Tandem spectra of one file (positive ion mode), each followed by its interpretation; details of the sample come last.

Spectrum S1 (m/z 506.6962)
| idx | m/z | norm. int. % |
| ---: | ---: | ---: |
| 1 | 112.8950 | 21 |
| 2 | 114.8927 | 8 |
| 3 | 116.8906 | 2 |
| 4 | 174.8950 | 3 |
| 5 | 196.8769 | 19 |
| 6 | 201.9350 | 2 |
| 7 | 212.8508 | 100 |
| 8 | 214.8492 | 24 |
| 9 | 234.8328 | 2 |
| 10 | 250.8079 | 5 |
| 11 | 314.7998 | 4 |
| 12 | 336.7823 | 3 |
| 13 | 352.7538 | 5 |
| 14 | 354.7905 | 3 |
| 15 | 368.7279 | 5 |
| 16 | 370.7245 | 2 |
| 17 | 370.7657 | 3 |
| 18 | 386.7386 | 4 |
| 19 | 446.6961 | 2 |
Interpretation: Likely inorganic or metal-containing ion. Eluted at 13 s.

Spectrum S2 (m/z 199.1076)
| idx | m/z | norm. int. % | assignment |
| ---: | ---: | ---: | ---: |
| 1 | 66.0354 | 5 |  |
| 2 | 83.0605 | 5 | C4H7N2+ |
| 3 | 95.0577 | 6 |  |
| 4 | 100.0756 | 100 | C5H10NO+ (C4H5NO2 lost) |
| 5 | 107.0618 | 10 |  |
| 6 | 108.0674 | 28 | C6H8N2+• |
| 7 | 109.0761 | 33 | C6H9N2+ (C3H6O3 lost) |
| 8 | 110.0702 | 8 |  |
| 9 | 118.9237 | 7 |  |
| 10 | 121.0759 | 39 | C7H9N2+ (C2H6O3 lost) |
| 11 | 122.0805 | 7 |  |
| 12 | 125.0690 | 8 |  |
| 13 | 133.0752 | 30 | C8H9N2+ (CH6O3 lost) |
| 14 | 134.0825 | 6 |  |
| 15 | 135.0930 | 53 |  |
| 16 | 136.0929 | 4 |  |
| 17 | 137.0685 | 6 |  |
| 18 | 145.0762 | 15 | C9H9N2+ (3 H2O lost) |
| 19 | 163.0885 | 21 |  |
| 20 | 199.1070 | 9 | precursor |
Interpretation: Likely formula C9H14N2O3 ([M+H]+, ion C9H15N2O3+). This scan alone may not settle the call. Eluted at 45 s.

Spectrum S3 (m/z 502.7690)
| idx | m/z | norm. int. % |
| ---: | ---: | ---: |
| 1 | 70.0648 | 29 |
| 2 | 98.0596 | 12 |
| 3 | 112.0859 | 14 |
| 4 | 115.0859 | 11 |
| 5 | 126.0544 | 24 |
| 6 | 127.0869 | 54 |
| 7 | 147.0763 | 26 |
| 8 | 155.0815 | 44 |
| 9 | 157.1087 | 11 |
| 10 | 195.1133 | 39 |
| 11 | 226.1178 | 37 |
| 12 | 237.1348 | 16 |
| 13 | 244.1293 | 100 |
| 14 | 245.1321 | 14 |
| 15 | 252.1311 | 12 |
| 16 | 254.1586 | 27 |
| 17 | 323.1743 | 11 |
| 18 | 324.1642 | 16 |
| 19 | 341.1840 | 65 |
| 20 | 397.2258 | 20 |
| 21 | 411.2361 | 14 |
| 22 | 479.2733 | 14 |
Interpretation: By mass alone: 147.0763 C5H11N2O3+, 127.0869 C6H11N2O+, 115.0859 C5H11N2O+, 112.0859 C5H10N3+, 70.0648 C4H8N+. Eluted at 123 s.

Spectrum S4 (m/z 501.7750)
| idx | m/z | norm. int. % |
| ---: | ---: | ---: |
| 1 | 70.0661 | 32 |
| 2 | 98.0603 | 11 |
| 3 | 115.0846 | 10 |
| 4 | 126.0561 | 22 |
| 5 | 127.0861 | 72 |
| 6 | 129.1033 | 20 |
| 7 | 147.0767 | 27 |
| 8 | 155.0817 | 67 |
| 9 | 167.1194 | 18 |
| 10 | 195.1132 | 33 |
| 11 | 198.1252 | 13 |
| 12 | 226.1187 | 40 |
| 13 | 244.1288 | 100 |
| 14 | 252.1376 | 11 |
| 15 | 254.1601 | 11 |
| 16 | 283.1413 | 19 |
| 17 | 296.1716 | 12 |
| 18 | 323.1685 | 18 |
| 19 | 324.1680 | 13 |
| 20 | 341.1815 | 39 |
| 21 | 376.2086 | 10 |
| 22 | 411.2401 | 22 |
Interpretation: By mass alone: 98.0603 C5H8NO+. Eluted at 125 s.

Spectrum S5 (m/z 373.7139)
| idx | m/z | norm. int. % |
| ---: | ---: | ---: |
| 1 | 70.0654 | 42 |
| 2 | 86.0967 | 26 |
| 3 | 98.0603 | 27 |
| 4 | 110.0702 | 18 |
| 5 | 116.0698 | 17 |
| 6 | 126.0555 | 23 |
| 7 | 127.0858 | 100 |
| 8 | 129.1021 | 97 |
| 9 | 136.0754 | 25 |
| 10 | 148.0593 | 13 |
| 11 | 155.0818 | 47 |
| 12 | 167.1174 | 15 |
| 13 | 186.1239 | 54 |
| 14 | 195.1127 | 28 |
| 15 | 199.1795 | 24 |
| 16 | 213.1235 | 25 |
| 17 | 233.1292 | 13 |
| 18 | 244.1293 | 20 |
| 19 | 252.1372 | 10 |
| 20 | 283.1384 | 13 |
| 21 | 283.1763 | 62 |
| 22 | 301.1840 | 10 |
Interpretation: By mass alone: 126.0555 C6H8NO2+, 116.0698 C5H10NO2+, 98.0603 C5H8NO+, 86.0967 C5H12N+, 70.0654 C4H8N+. Eluted at 143 s.

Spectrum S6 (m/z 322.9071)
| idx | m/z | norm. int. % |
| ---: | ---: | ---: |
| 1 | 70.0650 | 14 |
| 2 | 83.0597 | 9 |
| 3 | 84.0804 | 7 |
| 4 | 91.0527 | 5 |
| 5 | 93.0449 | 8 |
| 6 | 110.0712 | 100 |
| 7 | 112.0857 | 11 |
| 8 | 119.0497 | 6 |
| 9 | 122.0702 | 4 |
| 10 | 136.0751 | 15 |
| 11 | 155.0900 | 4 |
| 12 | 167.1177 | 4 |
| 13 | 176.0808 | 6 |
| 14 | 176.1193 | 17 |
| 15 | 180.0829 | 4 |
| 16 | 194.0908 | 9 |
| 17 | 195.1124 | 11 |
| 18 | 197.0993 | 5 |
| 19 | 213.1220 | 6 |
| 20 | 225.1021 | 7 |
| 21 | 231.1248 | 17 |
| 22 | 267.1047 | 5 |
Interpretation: By mass alone: 93.0449 C5H5N2+, 84.0804 C5H10N+, 83.0597 C4H7N2+, 70.0650 C4H8N+. Eluted at 143 s.

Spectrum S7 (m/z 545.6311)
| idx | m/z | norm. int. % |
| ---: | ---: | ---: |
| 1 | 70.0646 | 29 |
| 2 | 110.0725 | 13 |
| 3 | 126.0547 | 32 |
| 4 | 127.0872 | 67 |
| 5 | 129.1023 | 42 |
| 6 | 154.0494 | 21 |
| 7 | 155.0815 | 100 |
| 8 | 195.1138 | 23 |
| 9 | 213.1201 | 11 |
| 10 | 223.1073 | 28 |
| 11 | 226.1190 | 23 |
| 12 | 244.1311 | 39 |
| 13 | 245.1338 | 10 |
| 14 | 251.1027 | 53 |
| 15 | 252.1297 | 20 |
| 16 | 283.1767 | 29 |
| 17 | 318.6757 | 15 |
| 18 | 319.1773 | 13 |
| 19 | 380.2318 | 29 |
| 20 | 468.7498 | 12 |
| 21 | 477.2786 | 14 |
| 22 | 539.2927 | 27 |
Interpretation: By mass alone: 127.0872 C6H11N2O+, 70.0646 C4H8N+. Eluted at 166 s.

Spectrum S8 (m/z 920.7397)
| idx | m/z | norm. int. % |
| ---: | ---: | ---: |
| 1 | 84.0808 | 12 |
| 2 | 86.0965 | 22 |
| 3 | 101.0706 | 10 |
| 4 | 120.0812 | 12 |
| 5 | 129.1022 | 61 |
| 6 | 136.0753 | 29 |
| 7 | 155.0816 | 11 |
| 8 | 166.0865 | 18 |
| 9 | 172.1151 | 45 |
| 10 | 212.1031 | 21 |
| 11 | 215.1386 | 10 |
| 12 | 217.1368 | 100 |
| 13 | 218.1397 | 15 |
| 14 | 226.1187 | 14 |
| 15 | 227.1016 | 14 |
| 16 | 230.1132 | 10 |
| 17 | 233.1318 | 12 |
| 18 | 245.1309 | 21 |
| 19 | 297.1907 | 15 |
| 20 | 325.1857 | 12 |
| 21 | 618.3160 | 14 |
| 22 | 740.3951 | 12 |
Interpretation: By mass alone: 120.0812 C8H10N+, 101.0706 C4H9N2O+, 86.0965 C5H12N+, 84.0808 C5H10N+. Eluted at 250 s.

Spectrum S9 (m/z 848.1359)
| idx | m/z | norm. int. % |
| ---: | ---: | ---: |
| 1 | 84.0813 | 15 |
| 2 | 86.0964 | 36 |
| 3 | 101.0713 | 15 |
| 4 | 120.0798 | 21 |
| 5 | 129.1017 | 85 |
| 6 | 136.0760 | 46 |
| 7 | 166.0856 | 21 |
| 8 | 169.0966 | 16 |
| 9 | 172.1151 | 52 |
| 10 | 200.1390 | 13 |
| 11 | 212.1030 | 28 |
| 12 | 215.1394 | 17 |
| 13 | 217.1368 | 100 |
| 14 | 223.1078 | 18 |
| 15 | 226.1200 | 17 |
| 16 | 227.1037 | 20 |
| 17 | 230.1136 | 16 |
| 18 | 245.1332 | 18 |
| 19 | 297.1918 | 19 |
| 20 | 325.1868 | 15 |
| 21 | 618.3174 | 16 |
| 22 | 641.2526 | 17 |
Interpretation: By mass alone: 136.0760 C8H10NO+, 120.0798 C8H10N+, 101.0713 C4H9N2O+, 86.0964 C5H12N+, 84.0813 C5H10N+. Eluted at 251 s.

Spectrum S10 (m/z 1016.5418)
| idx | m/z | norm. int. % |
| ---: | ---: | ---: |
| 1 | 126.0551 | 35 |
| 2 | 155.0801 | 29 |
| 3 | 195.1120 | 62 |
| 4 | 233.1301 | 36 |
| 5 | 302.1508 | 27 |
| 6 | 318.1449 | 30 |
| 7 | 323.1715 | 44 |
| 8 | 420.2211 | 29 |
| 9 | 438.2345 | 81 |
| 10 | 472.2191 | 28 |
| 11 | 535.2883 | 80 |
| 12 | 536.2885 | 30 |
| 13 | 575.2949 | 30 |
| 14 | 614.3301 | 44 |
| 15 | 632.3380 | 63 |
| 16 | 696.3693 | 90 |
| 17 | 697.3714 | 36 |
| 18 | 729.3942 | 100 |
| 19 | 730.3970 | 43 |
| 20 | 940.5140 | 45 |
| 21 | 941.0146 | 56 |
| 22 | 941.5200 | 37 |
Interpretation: By mass alone: 126.0551 C6H8NO2+. Eluted at 274 s.

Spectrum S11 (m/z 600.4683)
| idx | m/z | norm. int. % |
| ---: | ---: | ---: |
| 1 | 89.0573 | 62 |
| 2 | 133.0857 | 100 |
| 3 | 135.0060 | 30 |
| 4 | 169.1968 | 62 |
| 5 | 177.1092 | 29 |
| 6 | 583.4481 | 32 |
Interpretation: Ion formula C30H66NO10+; adduct and structure open. This scan alone may not settle the call. Much of the strong signal is not assigned to this ion. Eluted at 439 s.

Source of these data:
Sample origin: Homo sapiens
Acquired on: maXis
This injection: time: time point 3; extract: methanol; material: saliva
Title: SEED - Saliva Metabolomics
MassIVE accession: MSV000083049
